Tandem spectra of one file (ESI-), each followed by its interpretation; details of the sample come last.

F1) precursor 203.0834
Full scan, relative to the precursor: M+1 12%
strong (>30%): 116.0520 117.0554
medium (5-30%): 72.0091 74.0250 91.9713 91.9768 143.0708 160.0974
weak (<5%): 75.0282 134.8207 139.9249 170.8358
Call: Formula: undetermined. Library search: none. Eluted at 8.9 min. CE 53.

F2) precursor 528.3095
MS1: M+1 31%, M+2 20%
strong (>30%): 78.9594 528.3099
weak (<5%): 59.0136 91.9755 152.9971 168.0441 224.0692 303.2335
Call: Ion C27H47NO7P-, likely [M-H]- of C27H48NO7P; structure open. Confidence 0.72. Eluted at 9.1 min. CE 53.
Peaks:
- 528.3099 precursor
- 78.9594 O3P-

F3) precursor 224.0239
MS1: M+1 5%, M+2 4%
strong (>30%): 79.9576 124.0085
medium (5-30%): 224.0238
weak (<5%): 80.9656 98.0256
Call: Reads as calcium adduct ion (CaC8H10NO4-). Confidence 0.66. Eluted at 9.2 min. CE 53.

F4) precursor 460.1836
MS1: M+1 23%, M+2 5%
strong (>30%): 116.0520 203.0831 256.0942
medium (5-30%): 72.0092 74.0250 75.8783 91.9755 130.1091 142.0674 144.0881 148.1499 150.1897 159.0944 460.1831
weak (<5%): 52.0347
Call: Formula: undetermined. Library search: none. Eluted at 9.0 min. CE 53.

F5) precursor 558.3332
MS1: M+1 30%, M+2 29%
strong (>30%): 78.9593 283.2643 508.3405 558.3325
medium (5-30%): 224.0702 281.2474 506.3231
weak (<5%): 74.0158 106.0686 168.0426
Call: A weak lead: LPC 18:0, C26H54NO7P, [M+Cl]-. Confidence 0.60. Eluted at 9.2 min. CE 53.
Peaks:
- 558.3325 precursor
- 508.3405 C25H51NO7P- loss of CH3Cl
- 283.2643 C18H35O2-

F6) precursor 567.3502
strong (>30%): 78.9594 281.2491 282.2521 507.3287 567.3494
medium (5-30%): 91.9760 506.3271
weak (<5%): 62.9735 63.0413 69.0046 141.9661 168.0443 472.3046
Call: Tentative composition C27H53NO9P-. The selected precursor is its M+1 isotope peak. Eluted at 9.1 min. CE 53.

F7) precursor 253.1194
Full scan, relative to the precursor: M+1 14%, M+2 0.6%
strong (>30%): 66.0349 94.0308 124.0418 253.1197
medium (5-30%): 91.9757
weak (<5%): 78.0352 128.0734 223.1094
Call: Formula: undetermined. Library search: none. Eluted at 9.0 min. CE 53.

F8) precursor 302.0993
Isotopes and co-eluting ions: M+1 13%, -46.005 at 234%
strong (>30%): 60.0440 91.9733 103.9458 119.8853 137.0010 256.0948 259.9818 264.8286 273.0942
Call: The ion is C11H16N3O7-. This ion alone may not settle the call. Some main peaks are unassigned, so the spectrum may be mixed. Eluted at 8.9 min. CE 53.

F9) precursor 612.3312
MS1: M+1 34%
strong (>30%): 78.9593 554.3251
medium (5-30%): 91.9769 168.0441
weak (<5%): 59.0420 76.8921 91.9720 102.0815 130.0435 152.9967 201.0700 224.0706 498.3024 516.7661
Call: Ranked ion formulas (unconfirmed): C31H51NO9P- (71% of fragment height). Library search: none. Eluted at 9.1 min. CE 53.

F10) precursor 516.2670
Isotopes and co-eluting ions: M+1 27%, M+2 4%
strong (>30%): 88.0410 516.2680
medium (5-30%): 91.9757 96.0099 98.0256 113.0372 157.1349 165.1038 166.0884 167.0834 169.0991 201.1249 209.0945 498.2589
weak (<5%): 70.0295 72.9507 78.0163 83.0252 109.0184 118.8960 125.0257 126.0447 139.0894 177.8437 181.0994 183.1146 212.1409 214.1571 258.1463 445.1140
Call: Ion C22H38N5O9-, likely [M-H]- of C22H39N5O9; structure open. Confidence 0.78. Eluted at 9.0 min. CE 53.
Peaks:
- 516.2680 precursor
- 498.2589 C22H36N5O8- loss of H2O
- 214.1571 C10H20N3O2-
- 212.1409 C10H18N3O2-
- 209.0945 C10H13N2O3-
- 201.1249 C9H17N2O3-
- 183.1146 C9H15N2O2-
- 181.0994 C9H13N2O2-
- 169.0991 C8H13N2O2-
- 167.0834 C8H11N2O2-
- 166.0884 C9H12NO2-
- 165.1038 C9H13N2O-
- 157.1349 C8H17N2O-
- 125.0257 C6H5O3-
- 98.0256 C4H4NO2-
- 96.0099 C4H2NO2-
- 88.0410 C3H6NO2-

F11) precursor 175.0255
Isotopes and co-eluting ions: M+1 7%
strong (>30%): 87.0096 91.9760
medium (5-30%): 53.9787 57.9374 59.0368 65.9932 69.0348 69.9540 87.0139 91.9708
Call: The ion at 87.0096 would be the monomer if this is a proton-bound dimer. Formula: undetermined. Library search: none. Eluted at 9.0 min. CE 53.

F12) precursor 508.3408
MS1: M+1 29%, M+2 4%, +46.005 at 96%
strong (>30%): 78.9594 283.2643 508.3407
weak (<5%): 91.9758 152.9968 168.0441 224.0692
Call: Ion C25H51NO7P-, likely [M-H]- of C25H52NO7P; structure open. Class: Glycerophospholipids. Confidence 0.83. Eluted at 9.1 min. CE 53.
Peaks:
- 508.3407 precursor
- 283.2643 C18H35O2-
- 168.0441 C4H11NO4P-
- 78.9594 O3P-
Chance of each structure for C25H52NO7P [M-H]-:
- CCCCCCCCCCCCCCCCCC(=O)OCC(O)COP(=O)(O)OCCN(C)C 49%
- 1-O-(2-methoxy-4Z-hexadecenyl)-glycero-3-phosphocholine, CCCCCCCCCCCC=CCC(COCC(O)COP(=O)([O-])OCC[N+](C)(C)C)OC 13%
- something else 38%

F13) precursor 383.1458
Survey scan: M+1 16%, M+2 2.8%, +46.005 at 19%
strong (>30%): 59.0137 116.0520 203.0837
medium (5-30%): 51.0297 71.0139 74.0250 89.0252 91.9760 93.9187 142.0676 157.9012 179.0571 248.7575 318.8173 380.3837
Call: Mass differences fit C6H12O6 to 203.0837. Formula: undetermined. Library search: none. Eluted at 9.0 min. CE 53.

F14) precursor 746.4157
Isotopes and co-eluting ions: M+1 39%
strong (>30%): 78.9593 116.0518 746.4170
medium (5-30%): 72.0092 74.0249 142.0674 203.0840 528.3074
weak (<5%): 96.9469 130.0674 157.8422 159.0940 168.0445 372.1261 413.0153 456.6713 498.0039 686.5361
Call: Formula: undetermined. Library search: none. Eluted at 9.0 min. CE 53.

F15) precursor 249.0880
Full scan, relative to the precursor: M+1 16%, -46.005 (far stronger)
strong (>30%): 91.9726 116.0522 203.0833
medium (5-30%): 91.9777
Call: The ion is C12H13N2O4-. This ion alone may not settle the call. Some main peaks are unassigned, so the spectrum may be mixed. Eluted at 9.0 min. CE 53.

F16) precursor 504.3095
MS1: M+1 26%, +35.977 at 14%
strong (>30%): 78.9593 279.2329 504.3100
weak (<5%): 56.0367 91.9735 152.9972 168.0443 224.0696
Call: Tentative composition C25H47NO7P-. Confidence 0.66. Eluted at 9.2 min. CE 53.
Peaks:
- 504.3100 precursor
- 279.2329 C18H31O2-
- 78.9593 O3P-
Chance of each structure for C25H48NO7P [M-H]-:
- CCCCCC=CCC=CCCCCCCCC(=O)OCC(O)COP(=O)(O)OCCN(C)C (in silico) 15%
- something else 85%

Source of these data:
Organism: Rattus norvegicus
Mass spectrometer: Thermo Q Exactive Orbitrap
Material: serum
Time: 3 weeks treatment
Dose: 15 mg/kg/day
Health: control (group housed)
Treatment: fluoxetine
This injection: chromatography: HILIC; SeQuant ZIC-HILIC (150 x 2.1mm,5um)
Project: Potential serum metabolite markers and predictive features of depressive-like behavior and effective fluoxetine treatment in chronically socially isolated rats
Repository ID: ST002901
